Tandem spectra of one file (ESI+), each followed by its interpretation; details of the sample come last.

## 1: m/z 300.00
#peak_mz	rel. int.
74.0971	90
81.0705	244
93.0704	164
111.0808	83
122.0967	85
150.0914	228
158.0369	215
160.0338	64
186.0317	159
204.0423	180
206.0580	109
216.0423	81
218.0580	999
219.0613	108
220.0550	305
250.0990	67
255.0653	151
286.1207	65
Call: Likely metal adduct ion. A better scan would help confirm this. It comes off at 5.8 min.

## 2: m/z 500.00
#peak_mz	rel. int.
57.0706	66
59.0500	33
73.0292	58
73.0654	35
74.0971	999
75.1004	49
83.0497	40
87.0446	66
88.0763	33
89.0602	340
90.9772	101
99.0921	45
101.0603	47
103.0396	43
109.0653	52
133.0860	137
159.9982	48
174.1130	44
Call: Small ions: 133.0860 C6H13O3+, 109.0653 C7H9O+, 89.0602 C4H9O2+, 87.0446 C4H7O2+, 74.0971 C4H12N+. No formula scored well. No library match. It comes off at 5.7 min.

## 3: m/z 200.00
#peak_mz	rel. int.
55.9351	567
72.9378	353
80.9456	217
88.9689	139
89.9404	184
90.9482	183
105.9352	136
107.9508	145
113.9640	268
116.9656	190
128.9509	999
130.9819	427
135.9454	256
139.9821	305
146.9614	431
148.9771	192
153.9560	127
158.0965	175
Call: Likely inorganic or metal-containing ion. It comes off at 5.8 min.

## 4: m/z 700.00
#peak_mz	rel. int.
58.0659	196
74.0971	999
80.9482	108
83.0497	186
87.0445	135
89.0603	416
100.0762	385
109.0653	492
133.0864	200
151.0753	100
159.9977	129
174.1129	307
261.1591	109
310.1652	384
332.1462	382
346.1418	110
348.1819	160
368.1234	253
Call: Small ions: 174.1129 C8H16NO3+, 133.0864 C6H13O3+, 109.0653 C7H9O+, 100.0762 C5H10NO+, 89.0603 C4H9O2+, 87.0445 C4H7O2+, 83.0497 C5H7O+, 74.0971 C4H12N+. No formula scored well. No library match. It comes off at 5.8 min.

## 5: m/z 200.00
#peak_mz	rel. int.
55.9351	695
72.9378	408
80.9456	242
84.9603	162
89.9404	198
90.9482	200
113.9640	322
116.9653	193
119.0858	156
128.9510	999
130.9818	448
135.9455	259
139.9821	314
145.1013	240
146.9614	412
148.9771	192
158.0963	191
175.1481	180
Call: Likely inorganic or metal-containing ion. It comes off at 5.7 min.

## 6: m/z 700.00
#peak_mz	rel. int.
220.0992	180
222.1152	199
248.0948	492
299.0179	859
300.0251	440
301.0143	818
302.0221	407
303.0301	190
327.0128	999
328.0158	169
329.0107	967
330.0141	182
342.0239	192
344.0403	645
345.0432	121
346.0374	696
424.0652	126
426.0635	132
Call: No formula scored well. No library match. It comes off at 5.7 min.

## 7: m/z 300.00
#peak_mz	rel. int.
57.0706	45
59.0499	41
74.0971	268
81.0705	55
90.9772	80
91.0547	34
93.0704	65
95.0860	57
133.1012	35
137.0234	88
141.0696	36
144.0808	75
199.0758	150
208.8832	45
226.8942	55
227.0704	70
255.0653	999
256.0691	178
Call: Likely metal adduct ion. A better scan would help confirm this. It comes off at 5.7 min.

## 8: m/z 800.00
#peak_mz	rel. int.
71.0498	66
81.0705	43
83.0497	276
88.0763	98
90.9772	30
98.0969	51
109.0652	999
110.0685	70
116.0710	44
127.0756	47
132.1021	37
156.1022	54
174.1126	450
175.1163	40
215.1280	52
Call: Small ions: 174.1126 C8H16NO3+, 156.1022 C8H14NO2+, 109.0652 C7H9O+, 98.0969 C6H12N+, 88.0763 C4H10NO+, 83.0497 C5H7O+. No formula scored well. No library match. It comes off at 5.7 min.

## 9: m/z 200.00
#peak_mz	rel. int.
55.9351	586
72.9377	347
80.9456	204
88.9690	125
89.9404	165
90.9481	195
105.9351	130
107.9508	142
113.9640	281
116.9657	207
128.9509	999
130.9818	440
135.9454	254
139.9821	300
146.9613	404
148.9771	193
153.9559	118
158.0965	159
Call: Likely inorganic or metal-containing ion. It comes off at 5.8 min.

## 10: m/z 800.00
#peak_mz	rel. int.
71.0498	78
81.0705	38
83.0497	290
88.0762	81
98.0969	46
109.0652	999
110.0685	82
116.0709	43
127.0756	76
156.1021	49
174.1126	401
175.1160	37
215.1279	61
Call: Small ions: 174.1126 C8H16NO3+, 127.0756 C7H11O2+, 109.0652 C7H9O+, 88.0762 C4H10NO+, 83.0497 C5H7O+, 71.0498 C4H7O+. No formula scored well. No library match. It comes off at 5.8 min.

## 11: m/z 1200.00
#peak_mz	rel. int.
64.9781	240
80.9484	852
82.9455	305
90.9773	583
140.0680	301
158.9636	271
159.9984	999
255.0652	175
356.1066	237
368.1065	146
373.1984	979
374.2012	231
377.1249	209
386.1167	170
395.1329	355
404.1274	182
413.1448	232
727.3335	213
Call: No formula scored well. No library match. It comes off at 5.7 min.

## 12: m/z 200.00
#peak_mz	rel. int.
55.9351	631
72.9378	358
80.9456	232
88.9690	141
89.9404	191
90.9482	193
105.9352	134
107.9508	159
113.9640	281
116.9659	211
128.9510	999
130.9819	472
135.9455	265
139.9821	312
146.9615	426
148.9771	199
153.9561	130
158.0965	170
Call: Likely inorganic or metal-containing ion. It comes off at 5.7 min.

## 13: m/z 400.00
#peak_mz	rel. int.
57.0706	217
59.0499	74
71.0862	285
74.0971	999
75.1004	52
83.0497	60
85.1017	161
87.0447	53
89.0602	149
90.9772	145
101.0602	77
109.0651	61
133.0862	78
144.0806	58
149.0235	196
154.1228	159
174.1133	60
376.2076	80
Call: Small ions: 174.1133 C8H16NO3+, 154.1228 C9H16NO+, 144.0806 C10H10N+, 133.0862 C6H13O3+, 109.0651 C7H9O+, 101.0602 C5H9O2+, 89.0602 C4H9O2+, 87.0447 C4H7O2+, 85.1017 C6H13+, 83.0497 C5H7O+, 74.0971 C4H12N+, 71.0862 C5H11+. No formula scored well. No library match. It comes off at 5.7 min.

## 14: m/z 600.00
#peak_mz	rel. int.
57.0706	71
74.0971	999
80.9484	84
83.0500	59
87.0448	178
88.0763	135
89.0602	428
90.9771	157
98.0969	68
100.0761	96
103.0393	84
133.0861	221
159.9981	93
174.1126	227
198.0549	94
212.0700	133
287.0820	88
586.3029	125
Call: Small ions: 174.1126 C8H16NO3+, 133.0861 C6H13O3+, 103.0393 C4H7O3+, 100.0761 C5H10NO+, 98.0969 C6H12N+, 89.0602 C4H9O2+, 88.0763 C4H10NO+, 74.0971 C4H12N+. No formula scored well. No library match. It comes off at 5.8 min.

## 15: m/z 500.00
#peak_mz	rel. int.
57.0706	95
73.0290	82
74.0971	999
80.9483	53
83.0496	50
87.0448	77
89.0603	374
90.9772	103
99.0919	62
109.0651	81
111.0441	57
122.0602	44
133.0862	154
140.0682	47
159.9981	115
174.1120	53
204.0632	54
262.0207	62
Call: Small ions: 133.0862 C6H13O3+, 111.0441 C6H7O2+, 109.0651 C7H9O+, 99.0919 C5H11N2+, 89.0603 C4H9O2+, 74.0971 C4H12N+, 73.0290 C3H5O2+. No formula scored well. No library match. It comes off at 5.8 min.

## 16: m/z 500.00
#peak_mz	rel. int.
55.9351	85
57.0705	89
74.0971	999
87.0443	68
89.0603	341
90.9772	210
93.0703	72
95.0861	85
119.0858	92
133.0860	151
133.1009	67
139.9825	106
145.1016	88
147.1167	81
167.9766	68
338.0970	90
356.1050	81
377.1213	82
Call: Small ions: 147.1167 C11H15+, 145.1016 C11H13+, 133.1009 C10H13+, 133.0860 C6H13O3+, 119.0858 C9H11+, 95.0861 C7H11+, 93.0703 C7H9+, 89.0603 C4H9O2+, 87.0443 C4H7O2+, 74.0971 C4H12N+, 57.0705 C4H9+. No formula scored well. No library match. It comes off at 5.7 min.

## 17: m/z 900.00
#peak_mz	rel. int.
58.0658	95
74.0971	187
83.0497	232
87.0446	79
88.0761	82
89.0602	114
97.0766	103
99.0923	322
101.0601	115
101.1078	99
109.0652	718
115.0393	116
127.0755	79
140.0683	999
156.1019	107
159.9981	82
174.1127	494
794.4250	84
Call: Small ions: 174.1127 C8H16NO3+, 156.1019 C8H14NO2+, 127.0755 C7H11O2+, 115.0393 C5H7O3+, 109.0652 C7H9O+, 101.1078 C5H13N2+, 101.0601 C5H9O2+, 99.0923 C5H11N2+, 97.0766 C5H9N2+, 89.0602 C4H9O2+, 88.0761 C4H10NO+, 87.0446 C4H7O2+, 83.0497 C5H7O+, 74.0971 C4H12N+. No formula scored well. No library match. It comes off at 5.8 min.

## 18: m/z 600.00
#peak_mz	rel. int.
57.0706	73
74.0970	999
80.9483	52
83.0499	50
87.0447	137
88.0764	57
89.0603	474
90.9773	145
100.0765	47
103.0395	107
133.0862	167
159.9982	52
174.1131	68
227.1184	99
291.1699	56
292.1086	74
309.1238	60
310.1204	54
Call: Small ions: 174.1131 C8H16NO3+, 133.0862 C6H13O3+, 103.0395 C4H7O3+, 89.0603 C4H9O2+, 88.0764 C4H10NO+, 87.0447 C4H7O2+, 74.0970 C4H12N+. No formula scored well. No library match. It comes off at 5.7 min.

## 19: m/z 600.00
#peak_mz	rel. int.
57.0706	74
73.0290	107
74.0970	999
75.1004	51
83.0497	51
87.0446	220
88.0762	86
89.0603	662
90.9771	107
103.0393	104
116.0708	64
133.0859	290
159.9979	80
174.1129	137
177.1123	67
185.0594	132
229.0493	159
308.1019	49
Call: Small ions: 174.1129 C8H16NO3+, 133.0859 C6H13O3+, 116.0708 C5H10NO2+, 103.0393 C4H7O3+, 89.0603 C4H9O2+, 88.0762 C4H10NO+, 87.0446 C4H7O2+, 83.0497 C5H7O+, 74.0970 C4H12N+, 73.0290 C3H5O2+. No formula scored well. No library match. It comes off at 5.7 min.

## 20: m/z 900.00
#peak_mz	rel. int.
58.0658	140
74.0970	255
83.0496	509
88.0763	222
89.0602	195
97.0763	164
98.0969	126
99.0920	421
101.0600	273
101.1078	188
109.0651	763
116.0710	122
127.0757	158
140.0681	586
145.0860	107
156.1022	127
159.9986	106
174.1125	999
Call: Small ions: 174.1125 C8H16NO3+, 156.1022 C8H14NO2+, 145.0860 C7H13O3+, 127.0757 C7H11O2+, 116.0710 C5H10NO2+, 109.0651 C7H9O+, 101.1078 C5H13N2+, 101.0600 C5H9O2+, 99.0920 C5H11N2+, 98.0969 C6H12N+, 97.0763 C5H9N2+, 89.0602 C4H9O2+, 88.0763 C4H10NO+, 83.0496 C5H7O+, 74.0970 C4H12N+. No formula scored well. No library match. It comes off at 5.7 min.

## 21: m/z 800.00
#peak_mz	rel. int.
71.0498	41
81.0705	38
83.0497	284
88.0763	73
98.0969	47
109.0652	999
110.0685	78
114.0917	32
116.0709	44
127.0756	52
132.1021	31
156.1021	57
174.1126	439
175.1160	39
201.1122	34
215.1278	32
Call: Small ions: 174.1126 C8H16NO3+, 156.1021 C8H14NO2+, 127.0756 C7H11O2+, 109.0652 C7H9O+, 88.0763 C4H10NO+, 83.0497 C5H7O+. No formula scored well. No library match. It comes off at 5.7 min.

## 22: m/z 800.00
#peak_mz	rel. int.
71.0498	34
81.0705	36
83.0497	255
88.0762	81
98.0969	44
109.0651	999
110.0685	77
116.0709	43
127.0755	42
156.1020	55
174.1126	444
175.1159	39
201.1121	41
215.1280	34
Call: Small ions: 174.1126 C8H16NO3+, 156.1020 C8H14NO2+, 109.0651 C7H9O+, 88.0762 C4H10NO+, 83.0497 C5H7O+. No formula scored well. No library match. It comes off at 5.7 min.

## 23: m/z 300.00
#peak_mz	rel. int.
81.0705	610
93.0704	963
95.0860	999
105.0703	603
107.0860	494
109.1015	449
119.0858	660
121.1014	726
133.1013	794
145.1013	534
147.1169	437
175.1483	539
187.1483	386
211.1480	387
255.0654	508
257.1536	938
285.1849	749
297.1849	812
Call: Likely metal adduct ion. A better scan would help confirm this. It comes off at 5.7 min.

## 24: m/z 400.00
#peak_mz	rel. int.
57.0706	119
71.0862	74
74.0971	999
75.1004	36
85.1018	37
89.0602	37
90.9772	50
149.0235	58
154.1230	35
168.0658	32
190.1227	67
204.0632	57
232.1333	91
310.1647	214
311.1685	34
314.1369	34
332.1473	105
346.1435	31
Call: Small ions: 74.0971 C4H12N+, 71.0862 C5H11+. No formula scored well. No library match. It comes off at 5.8 min.

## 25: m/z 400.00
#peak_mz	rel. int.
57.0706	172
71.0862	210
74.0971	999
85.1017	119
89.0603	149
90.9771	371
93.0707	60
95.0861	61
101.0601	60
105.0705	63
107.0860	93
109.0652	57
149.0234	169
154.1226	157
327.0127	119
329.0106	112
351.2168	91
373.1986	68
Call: Small ions: 154.1226 C9H16NO+, 109.0652 C7H9O+, 107.0860 C8H11+, 105.0705 C8H9+, 101.0601 C5H9O2+, 95.0861 C7H11+, 89.0603 C4H9O2+, 85.1017 C6H13+, 74.0971 C4H12N+, 71.0862 C5H11+. No formula scored well. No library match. It comes off at 5.7 min.

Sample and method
Instrument: Q Exactive HF
Preparation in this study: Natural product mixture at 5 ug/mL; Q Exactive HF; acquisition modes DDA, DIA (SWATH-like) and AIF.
Study design: A mixture of natural product standards was analysed with three acquisition modes: data-dependent MS/MS, data-independent (SWATH) and all-ion fragmentation. The design compares acquisition methods with triplicate injections.
Material: mixture of natural product standards
Dose: 5 ug/mL
Run type: standard
Method: data-independent acquisition (DIA/SWATH), Q Exactive HF
Project: DDA, DIA and AIF comparison of a mixture of Natural Products.
